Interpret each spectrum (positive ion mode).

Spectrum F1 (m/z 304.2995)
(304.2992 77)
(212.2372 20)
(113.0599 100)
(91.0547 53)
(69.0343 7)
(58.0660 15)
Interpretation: The ion is C21H38N+. RT = 253 s

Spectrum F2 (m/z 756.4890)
(173.1318 20)
(159.1166 30) C12H15+
(157.1012 35) C12H13+
(147.1172 23) C11H15+
(145.1015 42) C11H13+
(143.0858 30) C11H11+
(135.1169 20) C10H15+
(133.1013 51) C10H13+
(131.0858 46) C10H11+
(125.0965 41) C8H13O+
(121.1015 35) C9H13+
(119.0860 60) C9H11+
(117.0704 25) C9H9+
(109.1017 42) C8H13+
(109.0653 35) C7H9O+
(107.0859 84) C8H11+
(105.0704 90) C8H9+
(97.0653 20) C6H9O+
(95.0862 66) C7H11+
(95.0498 68) C6H7O+
(93.0705 80) C7H9+
(91.0549 87) C7H7+
(83.0501 43) C5H7O+
(81.0707 100) C6H9+
(79.0550 62) C6H7+
(69.0708 34) C5H9+
(67.0552 52) C5H7+
(55.0552 24) C4H7+
Interpretation: Likely formula C40H66O12 ([M+NH4]+, ion C40H70NO12+). Confidence 0.78. RT = 254 s

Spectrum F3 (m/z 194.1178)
(194.1176 100) C11H16NO2+ precursor
(135.1169 3) C10H15+
(135.0442 64) C8H7O2+
(107.0493 4) C7H7O+
(58.0661 14) C3H8N+
Interpretation: Likely formula C11H16NO2 ([M]+, ion C11H16NO2+). Confidence 0.88. RT = 256 s.
Chance of each structure for C11H16NO2 [M]+: 0.57 (4-carboxyphenyl)methyl-trimethylazanium, C[N+](C)(C)Cc1ccc(C(=O)O)cc1 | 0.06 (3-carboxyphenyl)methyl-trimethylazanium, C[N+](C)(C)Cc1cccc(C(=O)O)c1 | 0.37 none of these

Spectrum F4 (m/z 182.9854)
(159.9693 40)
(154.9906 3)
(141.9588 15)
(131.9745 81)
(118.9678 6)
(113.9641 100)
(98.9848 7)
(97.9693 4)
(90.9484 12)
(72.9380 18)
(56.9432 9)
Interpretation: Likely inorganic or metal-containing ion. Confidence 0.80. RT = 257 s

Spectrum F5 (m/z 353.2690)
(353.2703 33) C21H37O4+ precursor
(335.2578 10)
(261.2213 100) C18H29O+
(243.2106 42) C18H27+
(187.1479 9) C14H19+
(173.1326 16) C13H17+
(163.1483 15) C12H19+
(161.1325 17) C12H17+
(159.1166 6) C12H15+
(149.1322 24) C11H17+
(147.1168 6) C11H15+
(145.1013 17) C11H13+
(135.1174 29) C10H15+
(133.1011 15) C10H13+
(131.0854 16) C10H11+
(123.1170 15) C9H15+
(121.1014 36) C9H13+
(119.0857 11) C9H11+
(117.0700 6) C9H9+
(109.1014 27) C8H13+
(107.0859 41) C8H11+
(105.0702 14) C8H9+
(95.0861 62) C7H11+
(93.0706 54) C7H9+
(91.0548 11) C7H7+
(81.0706 61) C6H9+
(79.0550 30) C6H7+
(67.0551 50) C5H7+
Interpretation: A weak lead: MG 18:3, C21H36O4, [M+H]+. Confidence 0.51. RT = 259 s

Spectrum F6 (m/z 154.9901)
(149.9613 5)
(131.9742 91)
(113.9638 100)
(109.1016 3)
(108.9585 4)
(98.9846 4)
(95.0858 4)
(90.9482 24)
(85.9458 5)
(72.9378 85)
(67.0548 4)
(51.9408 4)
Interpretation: Likely inorganic or metal-containing ion. Confidence 0.80. RT = 263 s

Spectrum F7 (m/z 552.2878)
(383.2472 6)
(383.2028 7) C27H27O2+
(256.1336 40) C16H18NO2+
(252.1025 9) C16H14NO2+
(238.1231 100) C16H16NO+
(238.1001 4)
(224.1076 15) C15H14NO+
(134.0965 3)
(122.0605 8) C7H8NO+
(117.0704 42) C9H9+
(105.0342 74) C7H5O+
(91.0550 5) C7H7+
Interpretation: Likely formula C34H34N2O4 ([M+NH4]+, ion C34H38N3O4+). Confidence 0.85. RT = 266 s.
Chance of each structure for C34H34N2O4 [M+NH4]+: 0.14 O=C(NC(COC(=O)C(CCCc1ccccc1)NC(=O)c1ccccc1)Cc1ccccc1)c1ccccc1 (in silico) | 0.86 none of these

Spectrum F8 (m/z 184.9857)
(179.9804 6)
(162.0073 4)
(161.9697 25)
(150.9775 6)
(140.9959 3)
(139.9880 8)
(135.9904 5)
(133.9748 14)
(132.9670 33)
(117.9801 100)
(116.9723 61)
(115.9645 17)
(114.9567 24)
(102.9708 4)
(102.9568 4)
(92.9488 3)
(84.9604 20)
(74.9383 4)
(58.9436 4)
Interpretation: Likely inorganic or metal-containing ion. Confidence 0.80. RT = 277 s

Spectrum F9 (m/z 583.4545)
(566.4279 51) C30H56N5O5+
(538.4381 8)
(453.3444 19) C24H45N4O4+
(425.3505 5) C23H45N4O3+
(408.3222 5)
(383.1951 3)
(340.2594 37)
(295.2379 11)
(267.2431 9) C16H31N2O+
(227.1754 78) C12H23N2O2+
(199.1804 58) C11H23N2O+
(154.1593 6) C10H20N+
(86.0971 100) C5H12N+
Interpretation: Ion formula probably C30H59N6O5+. Confidence 0.89. RT = 282 s.
Chance of each structure for C30H55N5O5 [M+NH4]+: 0.15 Viscumamide, CCC(C)C1NC(=O)C(CC(C)C)NC(=O)C(C(C)CC)NC(=O)C(CC(C)C)NC(=O)C(CC(C)C)NC1=O | 0.05 CC(C)CC1NC(=O)C(CC(C)C)NC(=O)C(CC(C)C)NC(=O)C(CC(C)C)NC(=O)C(CC(C)C)NC1=O | 0.80 none of these

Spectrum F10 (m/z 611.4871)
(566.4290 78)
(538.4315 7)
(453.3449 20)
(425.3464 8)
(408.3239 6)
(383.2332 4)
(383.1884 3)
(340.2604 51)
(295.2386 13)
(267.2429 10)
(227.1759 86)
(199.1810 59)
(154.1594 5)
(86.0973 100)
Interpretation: Unknown. RT = 283 s

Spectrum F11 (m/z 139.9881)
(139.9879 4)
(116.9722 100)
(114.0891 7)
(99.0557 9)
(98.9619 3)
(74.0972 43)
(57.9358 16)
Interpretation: Likely inorganic or metal-containing ion. This scan alone may not settle the call. Confidence 0.78. RT = 284 s

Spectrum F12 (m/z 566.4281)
(566.4286 28) C30H56N5O5+ precursor
(538.4344 10) C29H56N5O4+
(521.4052 3)
(453.3446 32) C24H45N4O4+
(425.3492 8) C23H45N4O3+
(408.3234 5) C23H42N3O3+
(340.2597 28) C18H34N3O3+
(295.2384 8) C17H31N2O2+
(267.2434 8) C16H31N2O+
(227.1757 76) C12H23N2O2+
(199.1807 56) C11H23N2O+
(154.1592 7) C10H20N+
(86.0972 100) C5H12N+
Interpretation: [M+H]+ of C30H55N5O5; a weak lead is Viscumamide, CCC(C)C1NC(=O)C(CC(C)C)NC(=O)C(C(C)CC)NC(=O)C(CC(C)C)NC(=O)C(CC(C)C)NC1=O or something close to it. Class: Carboxylic acids and derivatives. Confidence 0.51. RT = 285 s.
Chance of each structure for C30H55N5O5 [M+H]+: 0.19 CC(C)CC1NC(=O)C(CC(C)C)NC(=O)C(CC(C)C)NC(=O)C(CC(C)C)NC(=O)C(CC(C)C)NC1=O | 0.13 Viscumamide, CCC(C)C1NC(=O)C(CC(C)C)NC(=O)C(C(C)CC)NC(=O)C(CC(C)C)NC(=O)C(CC(C)C)NC1=O | 0.07 Clavatustide C, CCC(C)C1NC(=O)C(CC(C)C)NC(=O)C(CC(C)C)NC(=O)C(CC(C)C)NC(=O)C(C(C)CC)NC1=O | 0.07 Cyclo-(L-Ile-Leu-Leu-Leu-Leu), CCC(C)C1NC(=O)C(CC(C)C)NC(=O)C(CC(C)C)NC(=O)C(CC(C)C)NC(=O)C(CC(C)C)NC1=O | 0.54 none of these

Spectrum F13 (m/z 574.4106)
(574.4102 50) C34H56NO6+ precursor
(514.3889 30) C32H52NO4+
(397.2733 51)
(383.2570 12)
(383.2091 11)
(379.2632 100)
(361.2527 26)
(353.2480 26) C24H33O2+
(335.2368 34)
(227.1428 30)
(223.1491 7) C17H19+
(197.1324 14) C15H17+
(185.1320 7)
(183.1171 20) C14H15+
(173.1327 13) C13H17+
(173.0962 12) C12H13O+
(171.1170 12) C13H15+
(161.0957 26) C11H13O+
(159.1171 16) C12H15+
(157.1016 12) C12H13+
(145.1013 17) C11H13+
(133.1014 33) C10H13+
(131.0861 12) C10H11+
(121.1013 15) C9H13+
(119.0856 24) C9H11+
(109.1016 12) C8H13+
(107.0861 16) C8H11+
(93.0703 13) C7H9+
Interpretation: Ion formula probably C34H56NO6+. Another ion of the same compound would help confirm this. Confidence 0.52. RT = 288 s

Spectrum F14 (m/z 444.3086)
(399.2505 100) C18H40O7P+
(383.2095 7)
(299.1616 37)
(199.0729 41) C6H16O5P+
(143.0106 7) C2H8O5P+
(101.0965 21) C6H13O+
(98.9846 10) H4O4P+
(83.0862 12) C6H11+
(57.0708 27) C4H9+
(55.0551 11) C4H7+
Interpretation: Likely formula C20H43O7P ([M+NH4]+, ion C20H47NO7P+). Class: Organic phosphoric acids and derivatives. Confidence 0.87. RT = 292 s

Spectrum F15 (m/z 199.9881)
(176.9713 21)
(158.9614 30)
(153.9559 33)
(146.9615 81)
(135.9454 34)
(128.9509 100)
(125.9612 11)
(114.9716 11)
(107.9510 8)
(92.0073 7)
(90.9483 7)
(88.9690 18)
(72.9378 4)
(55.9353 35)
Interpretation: Likely inorganic or metal-containing ion. Confidence 0.80. RT = 295 s

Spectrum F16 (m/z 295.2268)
(277.2159 100)
(241.1949 8)
(231.2100 6)
(171.1167 6)
(161.1322 13) C12H17+
(151.1116 31) C10H15O+
(149.1320 6)
(147.1167 13) C11H15+
(135.1169 8) C10H15+
(133.1010 16) C10H13+
(125.0963 8) C8H13O+
(121.1012 8) C9H13+
(119.0857 8) C9H11+
(109.1014 8) C8H13+
(107.0858 22) C8H11+
(105.0701 14) C8H9+
(95.0859 11) C7H11+
(95.0496 26) C6H7O+
(93.0704 26) C7H9+
(91.0548 10) C7H7+
(83.0862 7) C6H11+
(83.0497 10) C5H7O+
(81.0705 26) C6H9+
(81.0341 30) C5H5O+
(79.0549 20) C6H7+
(69.0706 28) C5H9+
(67.0550 23) C5H7+
(55.0551 8) C4H7+
Interpretation: The ion is C18H31O3+. Class: Fatty Acyls. Confidence 1.00. RT = 297 s

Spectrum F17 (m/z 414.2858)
(383.1567 6)
(295.1910 27) C17H27O4+
(277.1801 100)
(249.1853 12) C16H25O2+
(231.1750 9)
(203.1793 7) C15H23+
(161.0966 5) C11H13O+
(137.0599 74) C8H9O2+
(111.0447 11) C6H7O2+
Interpretation: Ion formula probably C22H40NO6+. This scan alone may not settle the call. Confidence 0.74. RT = 299 s

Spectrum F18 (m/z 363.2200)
(363.2186 15) C18H35O5S+ precursor
(326.8676 3)
(319.8406 4)
(241.2154 7)
(177.0212 22) C6H9O4S+
(169.1951 4) C12H25+
(128.8390 4)
(117.9584 3)
(105.0009 100) C3H5O2S+
(90.9770 4)
(85.1018 25) C6H13+
(77.0059 3)
(73.0292 88) C3H5O2+
(71.0864 46) C5H11+
(69.9831 3)
(57.0708 42) C4H9+
(55.0187 7) C3H3O+
Interpretation: Ion formula probably C18H35O5S+. Confidence 0.80. RT = 300 s.
Chance of each structure for C18H34O5S [M+H]+: 0.17 CCCCCCCCCCCCOC(=O)CCS(=O)CCC(=O)O (in silico) | 0.83 none of these

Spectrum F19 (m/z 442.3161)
(442.3175 16) C24H44NO6+ precursor
(295.1908 5) C17H27O4+
(277.1801 10)
(181.1225 100) C11H17O2+
(163.1121 8) C11H15O+
(137.0597 5) C8H9O2+
(135.1171 9) C10H15+
(125.0601 6) C7H9O2+
(111.0444 25) C6H7O2+
Interpretation: Ion formula probably C24H44NO6+. Confidence 0.61. RT = 301 s

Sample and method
Sample origin: Quassia africana
Instrument: Q Exactive
Method: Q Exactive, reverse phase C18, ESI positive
Material: leaves
Extract: ethyl acetate (100%)
Data set: sdiv ecometabolomics toydataset
Keywords: ecometabolomics
